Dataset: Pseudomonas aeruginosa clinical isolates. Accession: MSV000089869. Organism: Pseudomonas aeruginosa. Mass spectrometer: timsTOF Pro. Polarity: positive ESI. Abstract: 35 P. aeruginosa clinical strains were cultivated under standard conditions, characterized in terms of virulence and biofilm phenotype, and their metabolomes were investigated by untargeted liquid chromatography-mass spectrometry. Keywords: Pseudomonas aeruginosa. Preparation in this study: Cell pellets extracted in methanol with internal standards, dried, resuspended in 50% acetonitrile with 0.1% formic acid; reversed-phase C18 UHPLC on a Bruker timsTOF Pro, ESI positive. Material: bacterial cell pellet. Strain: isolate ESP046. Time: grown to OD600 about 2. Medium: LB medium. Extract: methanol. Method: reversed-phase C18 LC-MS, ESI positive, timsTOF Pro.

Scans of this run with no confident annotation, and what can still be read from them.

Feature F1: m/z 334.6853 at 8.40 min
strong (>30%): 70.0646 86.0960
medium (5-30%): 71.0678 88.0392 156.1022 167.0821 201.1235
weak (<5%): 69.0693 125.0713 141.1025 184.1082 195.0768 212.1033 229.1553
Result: By mass alone: 88.0392 C3H6NO2+, 86.0960 C5H12N+, 70.0646 C4H8N+. Possible markers: 86.0960 (leucine or isoleucine immonium), 70.0646 (proline immonium). No formula scored well. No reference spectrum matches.

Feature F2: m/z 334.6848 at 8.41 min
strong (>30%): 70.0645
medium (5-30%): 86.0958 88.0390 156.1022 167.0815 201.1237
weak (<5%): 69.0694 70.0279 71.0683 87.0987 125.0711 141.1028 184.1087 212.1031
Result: By mass alone: 88.0390 C3H6NO2+, 70.0645 C4H8N+. Possible markers: 70.0645 (proline immonium). No formula scored well. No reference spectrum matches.

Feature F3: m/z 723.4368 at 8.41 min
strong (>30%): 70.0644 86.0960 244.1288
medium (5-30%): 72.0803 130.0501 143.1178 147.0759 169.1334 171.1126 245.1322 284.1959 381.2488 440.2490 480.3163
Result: By mass alone: 147.0759 C5H11N2O3+, 143.1178 C7H15N2O+, 130.0501 C5H8NO3+, 86.0960 C5H12N+, 72.0803 C4H10N+. Possible markers: 86.0960 (leucine or isoleucine immonium). No formula scored well. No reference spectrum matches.

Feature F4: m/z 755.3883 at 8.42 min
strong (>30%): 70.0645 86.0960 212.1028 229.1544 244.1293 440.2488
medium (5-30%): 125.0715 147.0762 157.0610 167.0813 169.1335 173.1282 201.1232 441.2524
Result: By mass alone: 169.1335 C9H17N2O+, 157.0610 C6H9N2O3+, 147.0762 C5H11N2O3+, 125.0715 C6H9N2O+, 86.0960 C5H12N+, 70.0645 C4H8N+. Possible markers: 86.0960 (leucine or isoleucine immonium), 70.0645 (proline immonium). No formula scored well. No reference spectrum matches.

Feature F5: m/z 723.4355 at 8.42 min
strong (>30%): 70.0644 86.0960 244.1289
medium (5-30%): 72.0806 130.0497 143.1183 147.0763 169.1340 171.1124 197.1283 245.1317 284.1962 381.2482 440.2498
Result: By mass alone: 169.1340 C9H17N2O+, 147.0763 C5H11N2O3+, 143.1183 C7H15N2O+, 130.0497 C5H8NO3+, 86.0960 C5H12N+, 72.0806 C4H10N+. Possible markers: 86.0960 (leucine or isoleucine immonium). No formula scored well. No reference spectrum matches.

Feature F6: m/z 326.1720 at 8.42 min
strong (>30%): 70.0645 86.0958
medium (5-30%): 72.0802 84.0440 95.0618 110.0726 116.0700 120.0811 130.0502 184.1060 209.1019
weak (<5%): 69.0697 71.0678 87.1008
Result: By mass alone: 130.0502 C5H8NO3+, 120.0811 C8H10N+, 86.0958 C5H12N+, 84.0440 C4H6NO+, 72.0802 C4H10N+. Possible markers: 86.0958 (leucine or isoleucine immonium). No formula scored well. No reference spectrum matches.

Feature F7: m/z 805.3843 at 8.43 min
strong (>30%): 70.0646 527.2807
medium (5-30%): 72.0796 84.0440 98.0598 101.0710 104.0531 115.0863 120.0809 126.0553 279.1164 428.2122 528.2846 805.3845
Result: By mass alone: 126.0553 C6H8NO2+, 120.0809 C8H10N+, 115.0863 C5H11N2O+, 101.0710 C4H9N2O+, 98.0598 C5H8NO+, 84.0440 C4H6NO+, 70.0646 C4H8N+. Possible markers: 120.0809 (phenylalanine immonium), 70.0646 (proline immonium). No formula scored well. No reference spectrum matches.

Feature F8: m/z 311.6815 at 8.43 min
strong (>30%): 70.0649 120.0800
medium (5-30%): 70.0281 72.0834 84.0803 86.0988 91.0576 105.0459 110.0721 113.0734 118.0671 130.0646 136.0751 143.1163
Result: By mass alone: 84.0803 C5H10N+, 70.0649 C4H8N+. Possible markers: 70.0649 (proline immonium). No formula scored well. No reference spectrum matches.

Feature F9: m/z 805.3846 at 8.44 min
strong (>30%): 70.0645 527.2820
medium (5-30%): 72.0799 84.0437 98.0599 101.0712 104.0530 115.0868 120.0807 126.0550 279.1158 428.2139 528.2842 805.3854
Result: By mass alone: 126.0550 C6H8NO2+, 120.0807 C8H10N+, 115.0868 C5H11N2O+, 101.0712 C4H9N2O+, 98.0599 C5H8NO+, 70.0645 C4H8N+. Possible markers: 120.0807 (phenylalanine immonium), 70.0645 (proline immonium). No formula scored well. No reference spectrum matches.

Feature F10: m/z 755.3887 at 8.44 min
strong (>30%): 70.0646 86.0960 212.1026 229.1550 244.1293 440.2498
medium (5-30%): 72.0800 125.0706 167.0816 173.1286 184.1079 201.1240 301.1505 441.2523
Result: By mass alone: 173.1286 C8H17N2O2+, 167.0816 C8H11N2O2+, 86.0960 C5H12N+, 70.0646 C4H8N+. Possible markers: 86.0960 (leucine or isoleucine immonium), 70.0646 (proline immonium). No formula scored well. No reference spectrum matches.

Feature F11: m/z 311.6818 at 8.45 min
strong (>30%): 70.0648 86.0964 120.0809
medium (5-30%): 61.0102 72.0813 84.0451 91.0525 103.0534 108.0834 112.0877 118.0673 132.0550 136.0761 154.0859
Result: By mass alone: 86.0964 C5H12N+, 84.0451 C4H6NO+, 72.0813 C4H10N+, 70.0648 C4H8N+. Possible markers: 86.0964 (leucine or isoleucine immonium), 70.0648 (proline immonium). No formula scored well. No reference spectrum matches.

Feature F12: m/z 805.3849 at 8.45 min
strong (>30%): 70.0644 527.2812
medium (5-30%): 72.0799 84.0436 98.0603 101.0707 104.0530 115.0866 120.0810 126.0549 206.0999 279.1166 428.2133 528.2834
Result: By mass alone: 126.0549 C6H8NO2+, 120.0810 C8H10N+, 115.0866 C5H11N2O+, 101.0707 C4H9N2O+, 98.0603 C5H8NO+. No formula scored well. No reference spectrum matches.

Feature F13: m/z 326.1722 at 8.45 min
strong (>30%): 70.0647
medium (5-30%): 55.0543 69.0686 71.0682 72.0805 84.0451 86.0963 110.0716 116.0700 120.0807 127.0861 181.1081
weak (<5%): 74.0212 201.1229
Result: By mass alone: 120.0807 C8H10N+, 110.0716 C5H8N3+, 86.0963 C5H12N+, 84.0451 C4H6NO+, 72.0805 C4H10N+, 70.0647 C4H8N+, 55.0543 C4H7+. Possible markers: 120.0807 (phenylalanine immonium), 86.0963 (leucine or isoleucine immonium), 70.0647 (proline immonium). Tentative formulas, best first: C16H20N7O+ (score 0.26, explains 73%). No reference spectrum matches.

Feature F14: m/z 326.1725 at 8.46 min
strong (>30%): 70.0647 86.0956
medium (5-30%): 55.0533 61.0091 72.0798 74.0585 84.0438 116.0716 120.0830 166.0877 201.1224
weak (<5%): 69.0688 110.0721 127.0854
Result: By mass alone: 84.0438 C4H6NO+, 70.0647 C4H8N+. Possible markers: 70.0647 (proline immonium). No formula scored well. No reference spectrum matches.

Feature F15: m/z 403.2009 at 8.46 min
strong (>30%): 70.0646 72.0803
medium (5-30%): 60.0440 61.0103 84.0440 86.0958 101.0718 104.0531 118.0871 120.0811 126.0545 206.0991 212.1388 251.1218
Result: By mass alone: 120.0811 C8H10N+, 86.0958 C5H12N+, 84.0440 C4H6NO+, 72.0803 C4H10N+, 70.0646 C4H8N+, 60.0440 C2H6NO+. Possible markers: 120.0811 (phenylalanine immonium), 86.0958 (leucine or isoleucine immonium), 84.0440 (glutamate or glutamine fragment). Tentative formulas, best first: C17H31N4O5S+ (score 0.13, explains 84%). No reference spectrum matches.

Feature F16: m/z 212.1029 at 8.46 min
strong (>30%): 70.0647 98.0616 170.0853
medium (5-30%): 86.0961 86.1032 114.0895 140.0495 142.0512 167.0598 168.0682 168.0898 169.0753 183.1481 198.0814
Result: Ion C9H14N3O3+, likely [M+H]+ of C9H13N3O3; structure open. Much of the strong signal is not assigned to this ion.

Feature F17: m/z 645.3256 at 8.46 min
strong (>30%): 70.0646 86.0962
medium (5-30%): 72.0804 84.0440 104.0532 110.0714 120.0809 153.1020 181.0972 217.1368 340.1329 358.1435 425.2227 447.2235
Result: By mass alone: 120.0809 C8H10N+, 110.0714 C5H8N3+, 86.0962 C5H12N+, 84.0440 C4H6NO+, 72.0804 C4H10N+, 70.0646 C4H8N+. Possible markers: 86.0962 (leucine or isoleucine immonium), 70.0646 (proline immonium). No formula scored well. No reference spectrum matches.

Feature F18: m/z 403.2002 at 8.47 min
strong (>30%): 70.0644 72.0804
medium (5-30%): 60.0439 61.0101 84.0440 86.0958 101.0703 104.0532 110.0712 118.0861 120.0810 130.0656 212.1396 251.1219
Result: By mass alone: 130.0656 C9H8N+, 120.0810 C8H10N+, 118.0861 C5H12NO2+, 110.0712 C5H8N3+, 101.0703 C4H9N2O+, 86.0958 C5H12N+, 84.0440 C4H6NO+, 72.0804 C4H10N+, 60.0439 C2H6NO+. Possible markers: 120.0810 (phenylalanine immonium), 86.0958 (leucine or isoleucine immonium), 84.0440 (glutamate or glutamine fragment). No formula scored well. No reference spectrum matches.

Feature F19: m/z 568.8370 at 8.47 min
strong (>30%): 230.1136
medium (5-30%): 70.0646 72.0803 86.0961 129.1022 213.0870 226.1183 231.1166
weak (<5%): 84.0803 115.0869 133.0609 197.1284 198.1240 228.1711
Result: By mass alone: 129.1022 C6H13N2O+, 86.0961 C5H12N+, 72.0803 C4H10N+, 70.0646 C4H8N+. Possible markers: 70.0646 (proline immonium). No formula scored well. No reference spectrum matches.

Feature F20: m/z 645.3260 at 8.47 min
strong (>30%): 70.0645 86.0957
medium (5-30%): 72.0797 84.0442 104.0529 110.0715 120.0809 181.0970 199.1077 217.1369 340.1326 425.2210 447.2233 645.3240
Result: By mass alone: 120.0809 C8H10N+, 110.0715 C5H8N3+, 84.0442 C4H6NO+, 70.0645 C4H8N+. Possible markers: 120.0809 (phenylalanine immonium), 70.0645 (proline immonium). No formula scored well. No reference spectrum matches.

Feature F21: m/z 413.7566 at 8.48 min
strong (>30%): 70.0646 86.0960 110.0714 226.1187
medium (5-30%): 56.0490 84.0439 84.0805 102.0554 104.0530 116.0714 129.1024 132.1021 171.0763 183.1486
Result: By mass alone: 171.0763 C7H11N2O3+, 132.1021 C6H14NO2+, 129.1024 C6H13N2O+, 116.0714 C5H10NO2+, 110.0714 C5H8N3+, 102.0554 C4H8NO2+, 86.0960 C5H12N+, 84.0805 C5H10N+, 84.0439 C4H6NO+, 70.0646 C4H8N+, 56.0490 C3H6N+. Possible markers: 110.0714 (histidine immonium), 86.0960 (leucine or isoleucine immonium), 84.0805 (lysine or pipecolate immonium). No formula scored well. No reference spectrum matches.

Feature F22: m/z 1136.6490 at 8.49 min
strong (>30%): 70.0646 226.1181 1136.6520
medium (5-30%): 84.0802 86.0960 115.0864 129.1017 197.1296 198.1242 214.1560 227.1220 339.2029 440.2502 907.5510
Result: By mass alone: 115.0864 C5H11N2O+, 86.0960 C5H12N+, 84.0802 C5H10N+, 70.0646 C4H8N+. Possible markers: 86.0960 (leucine or isoleucine immonium), 84.0802 (lysine or pipecolate immonium), 70.0646 (proline immonium). No formula scored well. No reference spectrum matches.

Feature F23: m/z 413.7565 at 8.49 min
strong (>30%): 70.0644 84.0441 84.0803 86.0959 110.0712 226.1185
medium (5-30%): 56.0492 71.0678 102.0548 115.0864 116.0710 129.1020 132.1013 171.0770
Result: By mass alone: 171.0770 C7H11N2O3+, 116.0710 C5H10NO2+, 115.0864 C5H11N2O+, 110.0712 C5H8N3+, 102.0548 C4H8NO2+, 86.0959 C5H12N+, 84.0803 C5H10N+, 84.0441 C4H6NO+, 56.0492 C3H6N+. Possible markers: 110.0712 (histidine immonium), 86.0959 (leucine or isoleucine immonium), 84.0803 (lysine or pipecolate immonium). No formula scored well. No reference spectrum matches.

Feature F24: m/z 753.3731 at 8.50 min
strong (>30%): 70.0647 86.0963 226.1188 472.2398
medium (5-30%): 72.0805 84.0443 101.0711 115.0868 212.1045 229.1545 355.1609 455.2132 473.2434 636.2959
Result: By mass alone: 115.0868 C5H11N2O+, 101.0711 C4H9N2O+, 86.0963 C5H12N+, 84.0443 C4H6NO+, 72.0805 C4H10N+, 70.0647 C4H8N+. Possible markers: 86.0963 (leucine or isoleucine immonium), 70.0647 (proline immonium). No formula scored well. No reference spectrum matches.

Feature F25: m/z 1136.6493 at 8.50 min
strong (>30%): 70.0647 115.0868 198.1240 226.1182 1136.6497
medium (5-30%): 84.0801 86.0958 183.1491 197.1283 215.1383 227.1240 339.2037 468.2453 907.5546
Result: By mass alone: 115.0868 C5H11N2O+, 86.0958 C5H12N+, 70.0647 C4H8N+. Possible markers: 70.0647 (proline immonium). No formula scored well. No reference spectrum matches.

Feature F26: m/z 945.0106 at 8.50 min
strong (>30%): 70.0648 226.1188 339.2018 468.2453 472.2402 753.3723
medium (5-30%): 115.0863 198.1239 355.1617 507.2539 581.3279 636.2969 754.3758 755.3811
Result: By mass alone: 115.0863 C5H11N2O+, 70.0648 C4H8N+. Possible markers: 70.0648 (proline immonium). No formula scored well. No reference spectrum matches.

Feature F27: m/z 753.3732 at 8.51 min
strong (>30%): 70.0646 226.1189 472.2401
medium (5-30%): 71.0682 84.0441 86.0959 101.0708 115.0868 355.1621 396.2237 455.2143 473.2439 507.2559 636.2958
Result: By mass alone: 115.0868 C5H11N2O+, 101.0708 C4H9N2O+, 86.0959 C5H12N+, 84.0441 C4H6NO+, 70.0646 C4H8N+. Possible markers: 86.0959 (leucine or isoleucine immonium), 70.0646 (proline immonium). No formula scored well. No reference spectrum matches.

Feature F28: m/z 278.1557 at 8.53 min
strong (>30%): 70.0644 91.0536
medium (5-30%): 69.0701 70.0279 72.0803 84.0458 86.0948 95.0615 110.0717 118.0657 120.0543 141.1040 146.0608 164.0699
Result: By mass alone: 118.0657 C8H8N+, 72.0803 C4H10N+, 69.0701 C5H9+. No formula scored well. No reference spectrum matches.

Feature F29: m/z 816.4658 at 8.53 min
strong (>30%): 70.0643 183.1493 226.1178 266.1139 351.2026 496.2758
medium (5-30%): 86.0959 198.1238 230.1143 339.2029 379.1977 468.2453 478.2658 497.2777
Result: By mass alone: 86.0959 C5H12N+. No formula scored well. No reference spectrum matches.
